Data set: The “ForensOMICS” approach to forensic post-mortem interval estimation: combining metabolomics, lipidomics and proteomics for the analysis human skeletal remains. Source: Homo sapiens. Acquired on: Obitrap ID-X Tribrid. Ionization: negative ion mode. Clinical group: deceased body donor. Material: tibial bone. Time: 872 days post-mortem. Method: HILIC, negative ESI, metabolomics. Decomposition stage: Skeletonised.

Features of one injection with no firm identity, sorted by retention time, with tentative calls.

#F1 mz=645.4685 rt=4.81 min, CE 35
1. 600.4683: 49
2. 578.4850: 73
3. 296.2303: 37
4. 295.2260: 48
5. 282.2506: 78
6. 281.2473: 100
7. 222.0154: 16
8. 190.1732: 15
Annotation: Best ion formula, uncertain: C37H66NaO7-. This ion alone may not settle the call. Confidence 0.79.

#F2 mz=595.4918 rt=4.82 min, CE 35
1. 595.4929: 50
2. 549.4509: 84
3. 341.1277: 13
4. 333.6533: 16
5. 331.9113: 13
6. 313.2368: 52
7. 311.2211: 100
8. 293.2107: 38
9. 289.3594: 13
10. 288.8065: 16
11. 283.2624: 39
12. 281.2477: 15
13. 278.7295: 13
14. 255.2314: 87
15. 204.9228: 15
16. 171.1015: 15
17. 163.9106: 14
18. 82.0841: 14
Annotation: Best ion formula, uncertain: C36H67O6-. Confidence 0.76.
Peak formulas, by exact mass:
171.1015: C9H15O3-
255.2314: C16H31O2-
281.2477: C18H33O2-
283.2624: C18H35O2-
293.2107: C18H29O3-
311.2211: C18H31O4-
313.2368: C18H33O4-
549.4509: C34H61O5- (loss of C2H6O)
595.4929: precursor

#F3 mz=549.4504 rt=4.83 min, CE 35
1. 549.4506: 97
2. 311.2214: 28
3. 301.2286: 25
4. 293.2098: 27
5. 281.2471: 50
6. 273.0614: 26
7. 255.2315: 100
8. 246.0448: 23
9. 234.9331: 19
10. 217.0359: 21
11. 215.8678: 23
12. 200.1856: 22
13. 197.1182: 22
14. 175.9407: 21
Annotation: Best ion formula, uncertain: C34H61O5-. Confidence 0.68.
Peak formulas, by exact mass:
197.1182: C11H17O3-
255.2315: C16H31O2-
281.2471: C18H33O2-
293.2098: C18H29O3-
311.2214: C18H31O4-
549.4506: precursor

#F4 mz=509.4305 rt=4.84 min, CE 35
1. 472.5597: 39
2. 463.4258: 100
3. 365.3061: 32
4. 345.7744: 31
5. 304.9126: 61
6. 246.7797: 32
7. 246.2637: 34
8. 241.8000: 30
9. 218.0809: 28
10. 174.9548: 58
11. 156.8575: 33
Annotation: Best ion formula, uncertain: C35H57O2-. This ion alone may not settle the call. Much of the strong signal is not assigned to this ion. The spectrum may be mixed.

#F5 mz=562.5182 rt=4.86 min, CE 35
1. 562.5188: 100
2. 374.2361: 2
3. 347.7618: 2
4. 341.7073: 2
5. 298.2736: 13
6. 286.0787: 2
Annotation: Best ion formula, uncertain: C36H68NO3-. A better scan would help confirm this. Confidence 0.76.
Peak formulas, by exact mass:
298.2736: C18H36NO2-
562.5188: precursor

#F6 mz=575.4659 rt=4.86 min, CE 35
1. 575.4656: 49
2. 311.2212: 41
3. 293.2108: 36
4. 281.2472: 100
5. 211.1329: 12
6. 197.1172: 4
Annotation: Best ion formula, uncertain: C36H63O5-. Confidence 0.84.
Peak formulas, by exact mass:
197.1172: C11H17O3-
211.1329: C12H19O3-
281.2472: C18H33O2-
293.2108: C18H29O3-
311.2212: C18H31O4-
575.4656: precursor

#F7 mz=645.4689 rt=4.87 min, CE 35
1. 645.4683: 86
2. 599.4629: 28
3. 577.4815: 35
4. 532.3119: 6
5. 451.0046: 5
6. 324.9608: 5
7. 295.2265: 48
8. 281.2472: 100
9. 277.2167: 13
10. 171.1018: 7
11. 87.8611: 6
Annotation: Best ion formula, uncertain: C37H66NaO7-. This ion alone may not settle the call. Confidence 0.86.
Peak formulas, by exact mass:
171.1018: C9H15O3-
277.2167: C18H29O2-
599.4629: C36H64NaO5- (loss of CH2O2)
645.4683: precursor

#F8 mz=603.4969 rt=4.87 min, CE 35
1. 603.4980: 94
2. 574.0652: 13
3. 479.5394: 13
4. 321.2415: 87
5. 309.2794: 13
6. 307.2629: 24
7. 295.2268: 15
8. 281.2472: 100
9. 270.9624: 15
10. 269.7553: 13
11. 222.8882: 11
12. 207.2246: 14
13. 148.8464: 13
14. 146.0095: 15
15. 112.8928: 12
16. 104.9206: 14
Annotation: Best ion formula, uncertain: C36H68NaO5-. This ion alone may not settle the call. Confidence 0.83.
Peak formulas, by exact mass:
309.2794: C20H37O2-
603.4980: precursor

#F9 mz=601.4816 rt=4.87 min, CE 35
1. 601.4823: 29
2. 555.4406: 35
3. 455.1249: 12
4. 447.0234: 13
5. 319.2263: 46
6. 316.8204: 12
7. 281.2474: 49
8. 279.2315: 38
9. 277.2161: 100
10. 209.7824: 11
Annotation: The ion is C38H65O5-. A better scan would help confirm this. Confidence 0.96.
Peak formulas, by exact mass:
277.2161: C18H29O2-
279.2315: C18H31O2-
281.2474: C18H33O2-
319.2263: C20H31O3-
555.4406: C36H59O4- (loss of C2H6O)
601.4823: precursor

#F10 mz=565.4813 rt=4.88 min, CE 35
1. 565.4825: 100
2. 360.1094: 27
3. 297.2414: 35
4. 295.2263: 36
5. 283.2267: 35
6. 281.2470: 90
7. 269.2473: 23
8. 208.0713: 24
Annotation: C35H65O5-; most likely C35H66O5 as [M-H]-. No structure assigned. Confidence 0.94.
Peak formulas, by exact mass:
269.2473: C17H33O2-
281.2470: C18H33O2-
283.2267: C17H31O3-
295.2263: C18H31O3-
297.2414: C18H33O3-
565.4825: precursor
Chance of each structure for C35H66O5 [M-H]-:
0.17 17,19-dihydroxypentatriacontane-16,18,20-trione, CCCCCCCCCCCCCCCC(=O)C(O)C(=O)C(O)C(=O)CCCCCCCCCCCCCCC
0.08 2-hexadecanoyl-2,3-dihydroxy-4-oxononadecanal, CCCCCCCCCCCCCCCC(=O)C(O)C(O)(C=O)C(=O)CCCCCCCCCCCCCCC
0.75 something else

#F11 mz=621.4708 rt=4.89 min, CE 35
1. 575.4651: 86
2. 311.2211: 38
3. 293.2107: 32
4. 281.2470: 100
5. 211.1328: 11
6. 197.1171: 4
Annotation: Best ion formula, uncertain: C37H65O7-. Confidence 0.85.
Peak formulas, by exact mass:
197.1171: C11H17O3-
211.1328: C12H19O3-
281.2470: C18H33O2-
293.2107: C18H29O3-
311.2211: C18H31O4-
575.4651: C36H63O5- (loss of CH2O2)

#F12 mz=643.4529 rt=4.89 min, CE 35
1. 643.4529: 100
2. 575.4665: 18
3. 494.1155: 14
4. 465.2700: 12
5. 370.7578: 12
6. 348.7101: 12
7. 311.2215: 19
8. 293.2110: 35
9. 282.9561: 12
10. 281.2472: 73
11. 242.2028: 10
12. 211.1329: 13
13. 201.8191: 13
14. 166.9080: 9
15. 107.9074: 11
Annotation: Best ion formula, uncertain: C37H64NaO7-. This ion alone may not settle the call. Confidence 0.62.
Peak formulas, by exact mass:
211.1329: C12H19O3-
643.4529: precursor

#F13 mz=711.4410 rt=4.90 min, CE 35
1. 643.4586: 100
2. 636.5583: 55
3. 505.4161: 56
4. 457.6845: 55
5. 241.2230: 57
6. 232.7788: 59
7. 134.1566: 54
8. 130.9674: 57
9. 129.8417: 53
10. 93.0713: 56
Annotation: Best ion formula, uncertain: C35H68O12P-. Much of the strong signal is not assigned to this ion. The spectrum may be mixed.

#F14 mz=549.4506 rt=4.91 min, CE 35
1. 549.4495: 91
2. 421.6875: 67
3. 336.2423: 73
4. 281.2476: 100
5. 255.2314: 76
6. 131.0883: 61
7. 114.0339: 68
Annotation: The ion is C34H61O5-. A better scan would help confirm this. Much of the strong signal is not assigned to this ion.

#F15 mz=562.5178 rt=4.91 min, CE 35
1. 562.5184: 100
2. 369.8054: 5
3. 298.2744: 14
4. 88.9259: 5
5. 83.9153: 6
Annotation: Best ion formula, uncertain: C36H68NO3-. A better scan would help confirm this.

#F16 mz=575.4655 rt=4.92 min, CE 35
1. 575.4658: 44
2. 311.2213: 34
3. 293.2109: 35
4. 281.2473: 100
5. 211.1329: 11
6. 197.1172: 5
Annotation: Best ion formula, uncertain: C36H63O5-. Confidence 0.84.
Peak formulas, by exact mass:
197.1172: C11H17O3-
211.1329: C12H19O3-
281.2473: C18H33O2-
293.2109: C18H29O3-
311.2213: C18H31O4-
575.4658: precursor
